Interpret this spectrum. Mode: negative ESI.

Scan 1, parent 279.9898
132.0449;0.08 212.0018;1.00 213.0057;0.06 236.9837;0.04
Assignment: Tentatively Indoxyl sulfate, O=S(=O)(O)Oc1c[nH]c2ccccc12 (C8H7NO4S, [M-H+HCOONa]-). This ion alone may not settle the call. Collision energy 20.
Annotated peaks: 132.0449 C8H6NO-; 212.0018 C8H6NO4S- (CHNaO2 lost); 236.9837 C8H6NaO5S- (HNCO lost)

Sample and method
Source given for the study: Homo sapiens
Study: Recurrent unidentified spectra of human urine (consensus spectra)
